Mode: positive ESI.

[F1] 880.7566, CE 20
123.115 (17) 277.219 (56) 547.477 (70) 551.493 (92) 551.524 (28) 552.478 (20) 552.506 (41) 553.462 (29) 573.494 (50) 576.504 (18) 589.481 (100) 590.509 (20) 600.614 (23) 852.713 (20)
Best ion formula, uncertain: C53H102NO8+. A better scan would help confirm this. Elutes at 7.0 min.

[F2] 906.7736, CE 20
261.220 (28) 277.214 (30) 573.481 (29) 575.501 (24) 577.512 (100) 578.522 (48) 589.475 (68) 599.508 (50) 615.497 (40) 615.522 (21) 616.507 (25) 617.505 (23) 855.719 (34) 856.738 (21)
The ion is C55H104NO8+. A better scan would help confirm this. Elutes at 7.0 min.

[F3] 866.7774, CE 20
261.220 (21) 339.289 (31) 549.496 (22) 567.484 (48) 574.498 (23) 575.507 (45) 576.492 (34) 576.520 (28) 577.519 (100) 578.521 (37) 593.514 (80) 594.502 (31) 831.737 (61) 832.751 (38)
The ion is C53H104NO7+. A better scan would help confirm this. Elutes at 7.0 min.

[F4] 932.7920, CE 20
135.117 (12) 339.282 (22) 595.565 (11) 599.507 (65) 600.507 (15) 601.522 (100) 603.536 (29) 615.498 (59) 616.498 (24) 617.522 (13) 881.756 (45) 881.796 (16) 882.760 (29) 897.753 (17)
Best ion formula, uncertain: C57H106NO8+. Class: Glycerolipids. Elutes at 7.0 min.
Fragment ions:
595.565 C38H75O4+
599.507 C39H67O4+
601.522 C39H69O4+
603.536 C39H71O4+
615.498 C39H67O5+
882.760 C56H100NO6+ (CH6O2 lost)
897.753 C57H101O7+ (H2O + NH3 lost)

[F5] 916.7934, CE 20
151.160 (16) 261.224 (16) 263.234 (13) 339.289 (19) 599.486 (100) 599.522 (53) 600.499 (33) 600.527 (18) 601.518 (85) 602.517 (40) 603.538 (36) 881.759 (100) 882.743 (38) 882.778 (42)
Best ion formula, uncertain: C57H106NO7+. Elutes at 7.0 min.
Fragment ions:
339.289 C21H39O3+
599.486 C35H67O7+
599.522 C36H71O6+
600.499 C38H66NO4+
601.518 C39H69O4+
602.517 C38H68NO4+
603.538 C39H71O4+
881.759 C57H101O6+ (H2O + NH3 lost)

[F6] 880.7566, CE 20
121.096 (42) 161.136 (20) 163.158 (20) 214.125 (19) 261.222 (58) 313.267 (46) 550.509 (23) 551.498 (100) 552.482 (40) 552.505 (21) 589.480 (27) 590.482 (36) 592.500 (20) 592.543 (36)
Best ion formula, uncertain: C53H102NO8+. A better scan would help confirm this. Elutes at 7.0 min.

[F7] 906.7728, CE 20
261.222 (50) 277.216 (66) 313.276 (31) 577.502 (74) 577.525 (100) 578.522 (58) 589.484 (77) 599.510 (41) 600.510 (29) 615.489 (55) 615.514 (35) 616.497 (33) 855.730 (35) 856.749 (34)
The ion is C55H104NO8+. Class: Glycerolipids. Elutes at 7.0 min.
Fragment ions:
261.222 C18H29O+
277.216 C18H29O2+
313.276 C22H35N+•
577.502 C33H69O7+
589.484 C37H65O5+
600.510 C39H68O4+•
855.730 C54H97NO6+•

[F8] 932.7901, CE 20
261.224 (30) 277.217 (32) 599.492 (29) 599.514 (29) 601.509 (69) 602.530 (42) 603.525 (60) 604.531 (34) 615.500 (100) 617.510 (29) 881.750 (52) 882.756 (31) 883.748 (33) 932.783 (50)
Best ion formula, uncertain: C57H106NO8+. A better scan would help confirm this. Elutes at 7.0 min.
Fragment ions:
277.217 C18H29O2+
601.509 C38H67NO4+•
602.530 C39H70O4+•
603.525 C38H69NO4+•
604.531 C38H70NO4+
615.500 C39H67O5+
881.750 C56H99NO6+•
882.756 C56H100NO6+ (CH6O2 lost)
932.783 C57H106NO8+ (precursor)

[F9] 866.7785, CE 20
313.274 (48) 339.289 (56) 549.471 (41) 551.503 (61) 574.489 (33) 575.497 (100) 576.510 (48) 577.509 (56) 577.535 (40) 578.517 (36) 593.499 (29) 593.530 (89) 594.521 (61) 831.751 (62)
The ion is C53H104NO7+. A better scan would help confirm this. Elutes at 7.0 min.

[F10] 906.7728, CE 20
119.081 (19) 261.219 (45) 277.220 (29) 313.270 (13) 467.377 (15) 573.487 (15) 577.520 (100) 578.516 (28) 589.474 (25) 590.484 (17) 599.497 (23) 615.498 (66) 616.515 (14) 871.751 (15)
Best ion formula, uncertain: C55H104NO8+. Elutes at 7.0 min.

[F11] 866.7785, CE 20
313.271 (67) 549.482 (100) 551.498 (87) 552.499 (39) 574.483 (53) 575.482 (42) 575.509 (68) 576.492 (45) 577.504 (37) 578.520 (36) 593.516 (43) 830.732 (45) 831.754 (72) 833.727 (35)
The ion is C53H104NO7+. A better scan would help confirm this. Elutes at 7.0 min.

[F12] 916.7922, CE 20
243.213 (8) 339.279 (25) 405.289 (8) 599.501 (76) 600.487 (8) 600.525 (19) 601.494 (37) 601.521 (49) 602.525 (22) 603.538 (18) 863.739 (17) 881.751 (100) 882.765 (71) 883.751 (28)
Best ion formula, uncertain: C57H106NO7+. Class: Glycerolipids. Elutes at 7.0 min.
Fragment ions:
599.501 C39H67O4+
600.487 C34H66NO7+
601.521 C39H69O4+
603.538 C39H71O4+
882.765 C57H102O6+•

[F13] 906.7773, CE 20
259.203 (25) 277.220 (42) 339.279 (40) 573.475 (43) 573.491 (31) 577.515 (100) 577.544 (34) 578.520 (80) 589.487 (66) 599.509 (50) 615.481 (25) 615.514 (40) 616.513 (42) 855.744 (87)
The ion is C55H104NO8+. A better scan would help confirm this. Elutes at 7.1 min.

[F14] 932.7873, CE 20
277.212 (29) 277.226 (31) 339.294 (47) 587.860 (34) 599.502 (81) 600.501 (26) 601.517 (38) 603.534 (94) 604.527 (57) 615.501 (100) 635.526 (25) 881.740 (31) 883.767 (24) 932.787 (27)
Best ion formula, uncertain: C57H106NO8+. Class: Glycerolipids. Elutes at 7.1 min.
Fragment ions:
339.294 C24H37N+•
599.502 C39H67O4+
600.501 C38H66NO4+
601.517 C39H69O4+
603.534 C39H71O4+
615.501 C39H67O5+
635.526 C39H71O6+
883.767 C56H101NO6+•
932.787 C57H106NO8+ (precursor)

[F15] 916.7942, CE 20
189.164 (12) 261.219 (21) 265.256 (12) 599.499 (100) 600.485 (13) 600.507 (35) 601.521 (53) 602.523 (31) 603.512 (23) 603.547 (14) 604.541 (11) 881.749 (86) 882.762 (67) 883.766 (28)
The ion is C57H106NO7+. Elutes at 7.1 min.

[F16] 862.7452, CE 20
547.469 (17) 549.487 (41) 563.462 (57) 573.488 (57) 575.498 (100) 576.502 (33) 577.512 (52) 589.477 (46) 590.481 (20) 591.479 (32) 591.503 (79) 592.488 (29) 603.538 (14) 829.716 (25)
Best ion formula, uncertain: C53H100NO7+. Elutes at 7.1 min.

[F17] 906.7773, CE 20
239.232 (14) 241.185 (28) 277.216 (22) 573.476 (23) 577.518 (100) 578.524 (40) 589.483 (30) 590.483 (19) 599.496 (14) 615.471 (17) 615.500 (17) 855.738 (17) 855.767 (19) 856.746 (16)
Best ion formula, uncertain: C55H104NO8+. Elutes at 7.1 min.
Fragment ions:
277.216 C18H29O2+
577.518 C37H69O4+
589.483 C37H65O5+

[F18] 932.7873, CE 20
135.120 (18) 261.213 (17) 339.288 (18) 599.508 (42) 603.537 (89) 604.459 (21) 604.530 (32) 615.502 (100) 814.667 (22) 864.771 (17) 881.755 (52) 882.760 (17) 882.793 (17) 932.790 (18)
Best ion formula, uncertain: C57H106NO8+. Class: Glycerolipids. Elutes at 7.1 min.
Fragment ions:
339.288 C21H39O3+
603.537 C39H71O4+
604.459 C36H62NO6+
604.530 C38H70NO4+
615.502 C39H67O5+
814.667 C51H90O7+•
932.790 C57H106NO8+ (precursor)

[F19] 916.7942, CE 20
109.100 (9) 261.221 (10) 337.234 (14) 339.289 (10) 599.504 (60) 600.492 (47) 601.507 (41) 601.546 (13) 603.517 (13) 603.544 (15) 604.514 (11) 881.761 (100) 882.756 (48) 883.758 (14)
Best ion formula, uncertain: C57H106NO7+. Elutes at 7.1 min.
Fragment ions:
261.221 C18H29O+
339.289 C21H39O3+
599.504 C39H67O4+
601.546 C39H71NO3+•
603.517 C35H71O7+
604.514 C34H70NO7+
881.761 C57H101O6+ (H2O + NH3 lost)
882.756 C56H100NO6+ (CH6O lost)

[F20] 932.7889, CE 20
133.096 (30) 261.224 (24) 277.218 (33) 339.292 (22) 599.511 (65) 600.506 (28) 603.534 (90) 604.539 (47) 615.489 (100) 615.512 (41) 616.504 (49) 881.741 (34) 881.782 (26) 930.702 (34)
Best ion formula, uncertain: C57H106NO8+. Elutes at 7.1 min.
Fragment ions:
277.218 C18H29O2+
339.292 C24H37N+•
603.534 C39H71O4+
604.539 C39H72O4+•
615.489 C38H65NO5+•
616.504 C39H68O5+•
881.741 C56H99NO6+•

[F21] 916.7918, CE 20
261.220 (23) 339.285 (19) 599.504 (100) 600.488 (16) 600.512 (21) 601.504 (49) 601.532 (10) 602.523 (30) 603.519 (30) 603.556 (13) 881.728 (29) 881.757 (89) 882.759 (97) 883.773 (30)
The ion is C57H106NO7+. Class: Glycerolipids. A better scan would help confirm this. Elutes at 7.1 min.
Fragment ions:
261.220 C18H29O+
599.504 C39H67O4+
600.512 C39H68O4+•
601.504 C35H69O7+
603.519 C35H71O7+
603.556 C36H75O6+
881.757 C57H101O6+ (H2O + NH3 lost)
882.759 C56H100NO6+ (CH6O lost)

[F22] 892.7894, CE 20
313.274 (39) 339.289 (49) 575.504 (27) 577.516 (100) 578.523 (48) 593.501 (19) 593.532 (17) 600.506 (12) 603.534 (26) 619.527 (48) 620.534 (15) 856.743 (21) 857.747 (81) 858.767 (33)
Best ion formula, uncertain: C55H106NO7+. Elutes at 7.1 min.
Fragment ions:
313.274 C19H37O3+
339.289 C21H39O3+
575.504 C37H67O4+
577.516 C37H69O4+
593.501 C36H67NO5+•
603.534 C39H71O4+
619.527 C39H71O5+
620.534 C39H72O5+•
858.767 C55H102O6+•

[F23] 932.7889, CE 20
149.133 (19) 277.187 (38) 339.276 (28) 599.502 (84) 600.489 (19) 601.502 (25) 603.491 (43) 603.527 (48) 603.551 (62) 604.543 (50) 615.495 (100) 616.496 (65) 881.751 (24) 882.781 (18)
Best ion formula, uncertain: C57H106NO8+. Elutes at 7.1 min.
Fragment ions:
149.133 C11H17+
599.502 C39H67O4+
601.502 C35H69O7+
604.543 C39H72O4+•
615.495 C39H67O5+
616.496 C38H66NO5+
881.751 C56H99NO6+•
882.781 C53H104NO8+ (C4H2 lost)

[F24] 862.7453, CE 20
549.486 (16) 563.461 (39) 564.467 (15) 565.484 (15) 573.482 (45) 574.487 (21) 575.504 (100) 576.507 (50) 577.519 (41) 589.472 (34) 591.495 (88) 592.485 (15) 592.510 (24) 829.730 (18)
Best ion formula, uncertain: C53H100NO7+. Class: Glycerolipids. Elutes at 7.1 min.
Fragment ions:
549.486 C35H65O4+
565.484 C35H65O5+
575.504 C37H67O4+
577.519 C37H69O4+
589.472 C36H63NO5+•
591.495 C37H67O5+
592.510 C37H68O5+•

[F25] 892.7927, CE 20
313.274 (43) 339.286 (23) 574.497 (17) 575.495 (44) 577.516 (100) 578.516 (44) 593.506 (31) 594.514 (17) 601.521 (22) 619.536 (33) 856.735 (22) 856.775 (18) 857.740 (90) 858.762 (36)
The ion is C55H106NO7+. Class: Glycerolipids. A better scan would help confirm this. Elutes at 7.1 min.
Fragment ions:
313.274 C19H37O3+
574.497 C37H66O4+•
577.516 C37H69O4+
578.516 C36H68NO4+
856.775 C55H102NO5+ (2 H2O lost)
858.762 C55H102O6+•

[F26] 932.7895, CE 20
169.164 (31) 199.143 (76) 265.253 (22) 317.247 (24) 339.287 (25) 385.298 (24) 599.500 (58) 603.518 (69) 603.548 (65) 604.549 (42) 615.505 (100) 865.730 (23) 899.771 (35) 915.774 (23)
Best ion formula, uncertain: C57H106NO8+. A better scan would help confirm this. Elutes at 7.1 min.
Fragment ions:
265.253 C18H33O+
317.247 C21H33O2+
339.287 C21H39O3+
385.298 C25H39NO2+•
599.500 C39H67O4+
603.518 C35H71O7+
604.549 C35H74NO6+
865.730 C56H97O6+ (CH9NO2 lost)

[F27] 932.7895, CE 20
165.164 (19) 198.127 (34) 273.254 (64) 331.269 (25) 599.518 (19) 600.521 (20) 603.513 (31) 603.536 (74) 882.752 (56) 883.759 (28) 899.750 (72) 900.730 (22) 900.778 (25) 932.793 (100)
Best ion formula, uncertain: C57H106NO8+. A better scan would help confirm this. Elutes at 7.1 min.
Fragment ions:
165.164 C12H21+
198.127 C14H16N+
600.521 C35H70NO6+
603.536 C39H71O4+
882.752 C56H100NO6+ (CH6O2 lost)
883.759 C56H101NO6+•
932.793 C57H106NO8+ (precursor)

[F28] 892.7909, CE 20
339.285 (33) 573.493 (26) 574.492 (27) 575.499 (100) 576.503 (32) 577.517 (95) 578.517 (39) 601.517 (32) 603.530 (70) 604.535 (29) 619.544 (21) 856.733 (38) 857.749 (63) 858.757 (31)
The ion is C55H106NO7+. A better scan would help confirm this. Elutes at 7.1 min.

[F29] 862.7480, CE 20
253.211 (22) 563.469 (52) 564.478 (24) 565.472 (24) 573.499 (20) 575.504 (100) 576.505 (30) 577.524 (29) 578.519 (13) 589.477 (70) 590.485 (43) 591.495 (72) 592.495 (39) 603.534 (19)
Best ion formula, uncertain: C53H100NO7+. Elutes at 7.2 min.
Fragment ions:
563.469 C35H63O5+
564.478 C35H64O5+•
565.472 C34H63NO5+•
575.504 C37H67O4+
591.495 C37H67O5+
592.495 C36H66NO5+
603.534 C39H71O4+

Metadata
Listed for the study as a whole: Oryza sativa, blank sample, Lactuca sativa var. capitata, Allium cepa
Instrument: Waters Xevo G2 Q-Tof
Run details: tissue: fruit storage parenchyma(fruit flesh); organism: Persea americana
Project: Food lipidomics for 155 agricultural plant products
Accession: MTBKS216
